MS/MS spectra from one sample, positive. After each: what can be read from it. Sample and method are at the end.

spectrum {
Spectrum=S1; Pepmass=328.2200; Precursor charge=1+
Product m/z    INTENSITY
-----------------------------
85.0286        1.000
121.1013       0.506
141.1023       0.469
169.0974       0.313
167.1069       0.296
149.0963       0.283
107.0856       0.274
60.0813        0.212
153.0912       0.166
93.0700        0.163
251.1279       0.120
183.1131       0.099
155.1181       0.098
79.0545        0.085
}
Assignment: Low-mass fragments fit 121.1013 C9H13+, 107.0856 C8H11+, 93.0700 C7H9+, 85.0286 C4H5O2+, 79.0545 C6H7+, 60.0813 C3H10N+. Possible markers: 85.0286 (the acylcarnitine marker). Elutes at 2.4 min.

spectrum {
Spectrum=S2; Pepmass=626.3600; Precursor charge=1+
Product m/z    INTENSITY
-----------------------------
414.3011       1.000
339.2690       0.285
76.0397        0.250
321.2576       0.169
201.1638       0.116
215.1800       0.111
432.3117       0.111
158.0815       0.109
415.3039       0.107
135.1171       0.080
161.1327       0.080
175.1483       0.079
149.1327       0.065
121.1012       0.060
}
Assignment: Low-mass fragments fit 161.1327 C12H17+, 149.1327 C11H17+, 135.1171 C10H15+, 121.1012 C9H13+, 76.0397 C2H6NO2+. Elutes at 3.9 min.

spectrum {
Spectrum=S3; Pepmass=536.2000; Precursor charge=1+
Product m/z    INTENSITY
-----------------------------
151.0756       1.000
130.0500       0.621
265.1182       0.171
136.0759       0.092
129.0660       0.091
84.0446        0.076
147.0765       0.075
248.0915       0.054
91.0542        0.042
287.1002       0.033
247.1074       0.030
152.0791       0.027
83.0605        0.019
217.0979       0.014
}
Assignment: Low-mass fragments fit 147.0765 C5H11N2O3+, 130.0500 C5H8NO3+, 129.0660 C5H9N2O2+, 84.0446 C4H6NO+. Elutes at 1.7 min.

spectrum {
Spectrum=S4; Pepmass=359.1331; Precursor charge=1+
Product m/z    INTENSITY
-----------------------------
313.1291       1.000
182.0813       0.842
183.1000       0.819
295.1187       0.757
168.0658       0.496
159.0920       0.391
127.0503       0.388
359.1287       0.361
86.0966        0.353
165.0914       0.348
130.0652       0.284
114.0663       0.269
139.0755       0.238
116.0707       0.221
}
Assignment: Neutral losses: CH2O2 to 313.1291, CH2O2 + H2O to 295.1187, C6H8O6 to 183.1000. Low-mass fragments fit 159.0920 C10H11N2+, 130.0652 C9H8N+, 127.0503 C5H7N2O2+, 116.0707 C5H10NO2+, 86.0966 C5H12N+. Possible markers: 159.0920 (tryptophan immonium), 130.0652 (indole methylene), 86.0966 (leucine or isoleucine immonium). Ranked ion formulas (unconfirmed): C17H19N4O5+ (100% of fragment height). Elutes at 2.0 min.

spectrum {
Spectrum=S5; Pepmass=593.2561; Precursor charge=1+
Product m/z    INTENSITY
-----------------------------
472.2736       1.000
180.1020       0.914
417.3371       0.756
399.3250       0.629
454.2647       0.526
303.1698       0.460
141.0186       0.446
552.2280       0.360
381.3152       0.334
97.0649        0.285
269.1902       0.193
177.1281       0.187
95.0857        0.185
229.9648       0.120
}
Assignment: Low-mass fragments fit 95.0857 C7H11+. Elutes at 4.6 min.

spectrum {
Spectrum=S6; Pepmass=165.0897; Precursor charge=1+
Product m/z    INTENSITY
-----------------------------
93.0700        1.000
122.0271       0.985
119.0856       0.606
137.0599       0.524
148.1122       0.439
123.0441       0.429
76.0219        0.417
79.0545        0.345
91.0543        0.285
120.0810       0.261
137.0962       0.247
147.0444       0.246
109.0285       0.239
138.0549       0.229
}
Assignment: Low-mass fragments fit 120.0810 C8H10N+, 119.0856 C9H11+, 93.0700 C7H9+, 91.0543 C7H7+, 79.0545 C6H7+. Possible markers: 120.0810 (phenylalanine immonium), 91.0543 (benzyl or tropylium). Elutes at 1.4 min.

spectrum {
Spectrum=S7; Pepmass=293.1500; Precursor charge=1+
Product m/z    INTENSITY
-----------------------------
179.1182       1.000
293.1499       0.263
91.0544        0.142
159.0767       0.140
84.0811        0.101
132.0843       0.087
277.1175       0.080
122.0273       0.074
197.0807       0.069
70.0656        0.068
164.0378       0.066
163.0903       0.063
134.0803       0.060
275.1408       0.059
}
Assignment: Ion C15H21N2O4+, likely [M+H]+ of C15H20N2O4; structure open. (p = 0.82). Elutes at 1.8 min.
Peak formulas, by exact mass: 293.1499 = C15H21N2O4+ precursor | 277.1175 = C14H17N2O4+ (CH4 lost) | 275.1408 = C15H19N2O3+ (H2O lost) | 197.0807 = C10H13O4+ (C5H8N2 lost) | 179.1182 = C10H15N2O+ (C5H6O3 lost) | 159.0767 = C6H11N2O3+ (C9H10O lost) | 134.0803 = C5H12NO3+ (C10H9NO lost) | 91.0544 = C7H7+ | 84.0811 = C5H10N+ | 70.0656 = C4H8N+

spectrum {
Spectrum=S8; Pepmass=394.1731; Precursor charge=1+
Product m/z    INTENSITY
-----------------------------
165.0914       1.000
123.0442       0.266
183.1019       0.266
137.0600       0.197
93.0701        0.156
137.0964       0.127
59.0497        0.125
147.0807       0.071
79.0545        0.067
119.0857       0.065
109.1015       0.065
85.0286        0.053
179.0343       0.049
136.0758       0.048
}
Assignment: Ion formula probably C16H28NO10+. A better scan would help confirm this. (p = 0.66). Elutes at 0.9 min.
Peak formulas, by exact mass: 183.1019 = C10H15O3+ | 179.0343 = C9H7O4+ | 165.0914 = C10H13O2+ | 147.0807 = C10H11O+ | 137.0964 = C9H13O+ | 137.0600 = C8H9O2+ | 123.0442 = C7H7O2+ | 119.0857 = C9H11+ | 109.1015 = C8H13+ | 93.0701 = C7H9+ | 85.0286 = C4H5O2+ | 79.0545 = C6H7+ | 59.0497 = C3H7O+

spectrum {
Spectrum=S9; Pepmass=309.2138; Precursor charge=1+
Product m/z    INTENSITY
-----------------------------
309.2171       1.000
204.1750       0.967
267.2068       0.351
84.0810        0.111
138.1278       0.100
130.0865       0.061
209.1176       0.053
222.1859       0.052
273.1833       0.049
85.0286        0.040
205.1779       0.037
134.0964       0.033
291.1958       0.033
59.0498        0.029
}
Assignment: Low-mass fragments fit 138.1278 C9H16N+, 84.0810 C5H10N+. Elutes at 4.6 min.

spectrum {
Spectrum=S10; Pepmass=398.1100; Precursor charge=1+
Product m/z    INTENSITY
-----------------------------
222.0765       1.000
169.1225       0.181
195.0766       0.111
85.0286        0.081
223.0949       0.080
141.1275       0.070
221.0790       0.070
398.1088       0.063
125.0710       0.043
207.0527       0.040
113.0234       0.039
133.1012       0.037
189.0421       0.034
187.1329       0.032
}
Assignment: Neutral losses: C6H8O6 to 222.0765. Low-mass fragments fit 85.0286 C4H5O2+. Elutes at 2.5 min.

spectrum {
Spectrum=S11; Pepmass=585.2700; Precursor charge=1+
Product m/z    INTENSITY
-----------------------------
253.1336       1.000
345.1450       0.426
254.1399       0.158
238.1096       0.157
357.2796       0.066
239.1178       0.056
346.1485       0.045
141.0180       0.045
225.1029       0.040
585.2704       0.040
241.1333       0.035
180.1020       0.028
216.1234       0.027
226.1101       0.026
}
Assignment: Ion C33H37N4O6+, likely [M+H]+ of C33H36N4O6; structure open. (p = 0.92). Elutes at 4.4 min.
Peak formulas, by exact mass: 585.2704 = C33H37N4O6+ precursor | 345.1450 = C18H21N2O5+ | 253.1336 = C16H17N2O+ | 239.1178 = C15H15N2O+ | 238.1096 = C15H14N2O+• | 225.1029 = C14H13N2O+ | 141.0180 = C6H5O4+
Candidates for C33H36N4O6 [M+H]+, with the chance of each: 14% C=CC1=C(C)C(=Cc2[nH]c(Cc3[nH]c(C=C4NC(=O)C(C)=C4CCC(=O)O)c(CCC(=O)O)c3C)c(C)c2C=C)NC1=O | 7% C=CC1=C(C)C(=O)NC1=Cc1[nH]c(Cc2[nH]c(C=C3NC(=O)C(C)=C3CCC(=O)O)c(CCC(=O)O)c2C)c(C=C)c1C | 4% C=C=c1c(C)c(O)[nH]c1=Cc1[nH]c(Cc2[nH]c(C=c3[nH]c(O)c(C)c3=CCC(=O)O)c(CCC(=O)O)c2C)c(C)c1C=C | 75% not listed

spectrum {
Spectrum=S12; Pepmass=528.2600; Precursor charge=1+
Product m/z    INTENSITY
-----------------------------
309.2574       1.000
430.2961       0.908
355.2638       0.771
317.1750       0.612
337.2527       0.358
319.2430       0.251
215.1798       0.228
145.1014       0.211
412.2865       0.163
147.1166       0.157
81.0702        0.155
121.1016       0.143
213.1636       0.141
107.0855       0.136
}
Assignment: Ion C26H42NO8S+, likely [M+H]+ of C26H41NO8S; structure open. (p = 0.82). Elutes at 3.9 min.
Peak formulas, by exact mass: 430.2961 = C26H40NO4+ (H2O4S lost) | 412.2865 = C23H42NO3S+ (C3O5 lost) | 355.2638 = C24H35O2+ (C2H7NO6S lost) | 337.2527 = C24H33O+ (C2H9NO7S lost) | 319.2430 = C24H31+ | 317.1750 = C19H25O4+ | 309.2574 = C23H33+ | 215.1798 = C16H23+ | 213.1636 = C16H21+ | 147.1166 = C11H15+ | 145.1014 = C11H13+ | 121.1016 = C9H13+ | 107.0855 = C8H11+ | 81.0702 = C6H9+
Candidates for C26H41NO8S [M+H]+, with the chance of each: 12% CC(CCC(=O)NCC(=O)O)C1CCC2C3CCC4CC(OS(=O)(=O)O)CCC4(C)C3CC(=O)C12C (in silico) | 88% not listed

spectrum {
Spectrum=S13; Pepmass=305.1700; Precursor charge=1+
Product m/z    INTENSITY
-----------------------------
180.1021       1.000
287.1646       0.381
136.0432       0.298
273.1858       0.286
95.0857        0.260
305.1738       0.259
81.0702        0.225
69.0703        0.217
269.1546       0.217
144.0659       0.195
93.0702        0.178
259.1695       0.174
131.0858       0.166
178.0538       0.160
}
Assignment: Low-mass fragments fit 144.0659 C6H10NO3+, 131.0858 C10H11+, 95.0857 C7H11+, 93.0702 C7H9+, 81.0702 C6H9+, 69.0703 C5H9+. Elutes at 3.8 min.

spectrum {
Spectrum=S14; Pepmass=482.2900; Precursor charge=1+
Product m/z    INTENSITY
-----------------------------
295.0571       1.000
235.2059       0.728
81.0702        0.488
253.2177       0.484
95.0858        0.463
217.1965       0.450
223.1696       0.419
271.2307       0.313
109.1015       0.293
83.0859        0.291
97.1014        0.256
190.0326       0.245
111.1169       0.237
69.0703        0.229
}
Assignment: Low-mass fragments fit 111.1169 C8H15+, 109.1015 C8H13+, 97.1014 C7H13+, 95.0858 C7H11+, 83.0859 C6H11+, 81.0702 C6H9+, 69.0703 C5H9+. Ranked ion formulas (unconfirmed): C22H45NO8P+ (87% of fragment height). Elutes at 4.1 min.

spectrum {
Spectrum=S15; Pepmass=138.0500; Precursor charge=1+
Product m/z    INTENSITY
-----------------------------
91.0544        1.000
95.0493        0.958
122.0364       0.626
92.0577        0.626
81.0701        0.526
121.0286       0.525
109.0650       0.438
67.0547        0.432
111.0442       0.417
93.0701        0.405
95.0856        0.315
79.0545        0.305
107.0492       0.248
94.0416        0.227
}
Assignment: Low-mass fragments fit 93.0701 C7H9+, 91.0544 C7H7+, 79.0545 C6H7+, 67.0547 C5H7+. Possible markers: 91.0544 (benzyl or tropylium). Elutes at 0.5 min.

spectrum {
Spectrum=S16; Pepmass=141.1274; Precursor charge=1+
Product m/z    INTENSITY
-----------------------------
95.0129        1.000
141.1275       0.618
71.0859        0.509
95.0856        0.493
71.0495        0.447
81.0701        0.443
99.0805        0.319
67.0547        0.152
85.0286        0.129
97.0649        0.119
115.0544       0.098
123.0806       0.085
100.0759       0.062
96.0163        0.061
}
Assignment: Ion C9H17O+, likely [M+H]+ of C9H16O; structure open. (p = 0.91). Elutes at 2.8 min.
Peak formulas, by exact mass: 141.1275 = C9H17O+ precursor | 99.0805 = C6H11O+ (C3H6 lost) | 97.0649 = C6H9O+ (C3H8 lost) | 95.0856 = C7H11+ (C2H6O lost) | 81.0701 = C6H9+ (C3H8O lost) | 71.0859 = C5H11+ (C4H6O lost) | 71.0495 = C4H7O+ (C5H10 lost) | 67.0547 = C5H7+ (C4H10O lost)
Candidates for C9H16O [M+H]+, with the chance of each: 19% 1-Nonen-4-one, C=CCC(=O)CCCCC | 4% 5-methyloct-2-en-4-one, CC=CC(=O)C(C)CCC | 77% not listed

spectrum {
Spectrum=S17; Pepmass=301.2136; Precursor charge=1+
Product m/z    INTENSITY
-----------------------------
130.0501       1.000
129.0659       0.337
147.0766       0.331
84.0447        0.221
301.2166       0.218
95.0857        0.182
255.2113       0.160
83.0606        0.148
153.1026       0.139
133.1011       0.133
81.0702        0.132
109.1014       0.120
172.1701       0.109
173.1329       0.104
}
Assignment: Ion formula C18H30NaO2+; adduct and structure open. This ion alone may not settle the call. Much of the strong signal is not assigned to this ion. Elutes at 3.9 min.

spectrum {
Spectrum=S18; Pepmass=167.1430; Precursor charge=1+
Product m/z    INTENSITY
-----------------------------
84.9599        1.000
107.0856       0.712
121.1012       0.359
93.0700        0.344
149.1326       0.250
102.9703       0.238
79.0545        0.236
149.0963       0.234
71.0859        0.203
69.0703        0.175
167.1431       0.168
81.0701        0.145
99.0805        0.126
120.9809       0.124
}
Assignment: Ion formula C11H19O+; adduct and structure open. (p = 1.00). Elutes at 2.8 min.
Peak formulas, by exact mass: 167.1431 = C11H19O+ precursor | 149.1326 = C11H17+ (H2O lost) | 121.1012 = C9H13+ (C2H6O lost) | 107.0856 = C8H11+ (C3H8O lost) | 99.0805 = C6H11O+ (C5H8 lost) | 93.0700 = C7H9+ (C4H10O lost) | 81.0701 = C6H9+ (C5H10O lost) | 79.0545 = C6H7+ (C5H12O lost) | 71.0859 = C5H11+ (C6H8O lost) | 69.0703 = C5H9+ (C6H10O lost)

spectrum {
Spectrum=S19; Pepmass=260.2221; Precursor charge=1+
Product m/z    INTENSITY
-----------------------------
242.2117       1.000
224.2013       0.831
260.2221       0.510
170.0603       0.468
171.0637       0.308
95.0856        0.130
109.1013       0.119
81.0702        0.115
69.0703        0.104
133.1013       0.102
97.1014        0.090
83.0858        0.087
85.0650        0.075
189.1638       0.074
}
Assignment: Ion C14H30NO3+, likely [M+H]+ of C14H29NO3; structure open. (p = 0.85). Elutes at 3.0 min.
Peak formulas, by exact mass: 260.2221 = C14H30NO3+ precursor | 242.2117 = C14H28NO2+ (H2O lost) | 224.2013 = C14H26NO+ (2 H2O lost) | 189.1638 = C14H21+ (H9NO3 lost) | 133.1013 = C10H13+ (C4H17NO3 lost) | 109.1013 = C8H13+ (C6H17NO3 lost) | 97.1014 = C7H13+ (C7H17NO3 lost) | 95.0856 = C7H11+ (C7H19NO3 lost) | 85.0650 = C5H9O+ (C9H21NO2 lost) | 83.0858 = C6H11+ (C8H19NO3 lost) | 81.0702 = C6H9+ (C8H21NO3 lost) | 69.0703 = C5H9+ (C9H21NO3 lost)

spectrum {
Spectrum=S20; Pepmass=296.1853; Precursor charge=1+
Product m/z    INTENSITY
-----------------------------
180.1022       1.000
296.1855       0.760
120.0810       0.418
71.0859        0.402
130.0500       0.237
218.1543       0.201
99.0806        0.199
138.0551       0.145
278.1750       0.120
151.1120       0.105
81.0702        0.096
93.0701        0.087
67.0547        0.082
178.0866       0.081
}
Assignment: Ion formula probably C16H26NO4+. A better scan would help confirm this. (p = 0.70). Elutes at 3.4 min.
Peak formulas, by exact mass: 296.1855 = C16H26NO4+ precursor | 278.1750 = C16H24NO3+ (H2O lost) | 218.1543 = C14H20NO+ (C2H6O3 lost) | 180.1022 = C10H14NO2+ (C6H12O2 lost) | 178.0866 = C10H12NO2+ (C6H14O2 lost) | 151.1120 = C10H15O+ (C6H11NO3 lost) | 138.0551 = C7H8NO2+ (C9H18O2 lost) | 130.0500 = C5H8NO3+ (C11H18O lost) | 120.0810 = C8H10N+ (C8H16O4 lost) | 99.0806 = C6H11O+ (C10H15NO3 lost) | 93.0701 = C7H9+ | 81.0702 = C6H9+ | 71.0859 = C5H11+ | 67.0547 = C5H7+

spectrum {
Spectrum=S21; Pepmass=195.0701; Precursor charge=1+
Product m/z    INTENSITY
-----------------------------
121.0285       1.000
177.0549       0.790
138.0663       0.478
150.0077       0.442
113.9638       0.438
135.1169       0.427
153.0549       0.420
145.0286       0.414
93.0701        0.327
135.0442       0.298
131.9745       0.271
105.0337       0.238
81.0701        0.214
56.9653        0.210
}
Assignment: Low-mass fragments fit 93.0701 C7H9+, 81.0701 C6H9+. Elutes at 4.6 min.

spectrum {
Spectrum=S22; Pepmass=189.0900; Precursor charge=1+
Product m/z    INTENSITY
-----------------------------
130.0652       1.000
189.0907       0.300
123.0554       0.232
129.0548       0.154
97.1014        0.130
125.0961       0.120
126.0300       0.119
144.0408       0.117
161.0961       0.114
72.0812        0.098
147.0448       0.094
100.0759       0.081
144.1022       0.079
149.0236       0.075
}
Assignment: Ion formula probably C12H13O2+. A better scan would help confirm this. Much of the strong signal is not assigned to this ion. Elutes at 4.2 min.

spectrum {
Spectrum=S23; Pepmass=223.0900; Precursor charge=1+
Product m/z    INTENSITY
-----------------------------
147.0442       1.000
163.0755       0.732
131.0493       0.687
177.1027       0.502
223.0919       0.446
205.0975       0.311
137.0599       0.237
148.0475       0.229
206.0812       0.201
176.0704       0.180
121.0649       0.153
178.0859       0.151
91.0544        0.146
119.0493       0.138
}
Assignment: Low-mass fragments fit 91.0544 C7H7+. Elutes at 2.1 min.

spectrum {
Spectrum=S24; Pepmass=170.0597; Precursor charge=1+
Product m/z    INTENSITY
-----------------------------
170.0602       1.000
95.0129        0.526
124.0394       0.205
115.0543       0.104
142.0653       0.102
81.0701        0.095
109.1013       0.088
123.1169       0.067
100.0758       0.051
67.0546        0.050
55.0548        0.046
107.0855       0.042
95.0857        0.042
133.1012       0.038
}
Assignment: Ion formula probably C11H8NO+. A better scan would help confirm this. Elutes at 2.8 min.

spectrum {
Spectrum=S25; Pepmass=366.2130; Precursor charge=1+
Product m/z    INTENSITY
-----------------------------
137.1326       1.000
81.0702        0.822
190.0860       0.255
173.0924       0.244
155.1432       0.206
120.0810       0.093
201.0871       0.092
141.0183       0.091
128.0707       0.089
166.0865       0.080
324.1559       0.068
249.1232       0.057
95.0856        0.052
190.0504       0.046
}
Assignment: Ion formula probably C16H32NO8+. A better scan would help confirm this. (p = 0.83). Elutes at 1.8 min.
Peak formulas, by exact mass: 190.0860 = C11H12NO2+ (C5H20O6 lost) | 190.0504 = C10H8NO3+ (C6H24O5 lost) | 166.0865 = C9H12NO2+ | 155.1432 = C10H19O+ | 141.0183 = C6H5O4+ | 137.1326 = C10H17+ | 95.0856 = C7H11+ | 81.0702 = C6H9+

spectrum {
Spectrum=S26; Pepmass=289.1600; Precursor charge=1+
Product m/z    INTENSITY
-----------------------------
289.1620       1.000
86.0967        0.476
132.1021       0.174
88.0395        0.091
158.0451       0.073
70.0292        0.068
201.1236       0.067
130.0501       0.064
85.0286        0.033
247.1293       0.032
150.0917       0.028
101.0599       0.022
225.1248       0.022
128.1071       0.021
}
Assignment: Low-mass fragments fit 130.0501 C5H8NO3+, 88.0395 C3H6NO2+, 86.0967 C5H12N+, 85.0286 C4H5O2+, 70.0292 C3H4NO+. Possible markers: 86.0967 (leucine or isoleucine immonium). Elutes at 1.9 min.

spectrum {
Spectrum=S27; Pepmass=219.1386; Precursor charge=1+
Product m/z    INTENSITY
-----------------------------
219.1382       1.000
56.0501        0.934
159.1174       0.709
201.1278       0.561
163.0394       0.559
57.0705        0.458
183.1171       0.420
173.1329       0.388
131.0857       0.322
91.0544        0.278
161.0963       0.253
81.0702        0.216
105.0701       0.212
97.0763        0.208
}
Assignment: Ion formula C14H19O2+; adduct and structure open. (p = 1.00). Elutes at 3.9 min.
Peak formulas, by exact mass: 219.1382 = C14H19O2+ precursor | 201.1278 = C14H17O+ (H2O lost) | 183.1171 = C14H15+ (2 H2O lost) | 173.1329 = C13H17+ (CH2O2 lost) | 161.0963 = C11H13O+ (C3H6O lost) | 159.1174 = C12H15+ (C2H4O2 lost) | 131.0857 = C10H11+ (C4H8O2 lost) | 105.0701 = C8H9+ (C6H10O2 lost) | 91.0544 = C7H7+ (C7H12O2 lost) | 81.0702 = C6H9+ (C8H10O2 lost) | 57.0705 = C4H9+ (C10H10O2 lost)

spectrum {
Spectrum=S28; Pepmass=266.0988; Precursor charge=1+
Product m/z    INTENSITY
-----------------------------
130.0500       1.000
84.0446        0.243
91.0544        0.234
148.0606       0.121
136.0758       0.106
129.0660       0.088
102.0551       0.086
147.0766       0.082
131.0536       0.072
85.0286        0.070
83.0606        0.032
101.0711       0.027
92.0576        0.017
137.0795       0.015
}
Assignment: Low-mass fragments fit 147.0766 C5H11N2O3+, 130.0500 C5H8NO3+, 129.0660 C5H9N2O2+, 102.0551 C4H8NO2+, 91.0544 C7H7+, 85.0286 C4H5O2+, 84.0446 C4H6NO+. Possible markers: 91.0544 (benzyl or tropylium), 84.0446 (glutamate or glutamine fragment). Elutes at 2.0 min.

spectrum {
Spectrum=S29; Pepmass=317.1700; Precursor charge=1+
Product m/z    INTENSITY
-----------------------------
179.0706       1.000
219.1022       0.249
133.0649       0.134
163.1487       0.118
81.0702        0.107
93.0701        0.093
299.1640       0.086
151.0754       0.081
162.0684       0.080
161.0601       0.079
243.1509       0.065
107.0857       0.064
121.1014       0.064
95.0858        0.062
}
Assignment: Low-mass fragments fit 163.1487 C12H19+, 121.1014 C9H13+, 107.0857 C8H11+, 95.0858 C7H11+, 93.0701 C7H9+, 81.0702 C6H9+. Elutes at 4.6 min.

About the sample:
Organism or sample type: Homo sapiens
Acquired on: Q Exactive
Material: urine
Clinical group: healthy
Extract: methanol
Method: C18 positive ESI, Q Exactive
Dataset: Amerindians UrbanizationGradient
Repository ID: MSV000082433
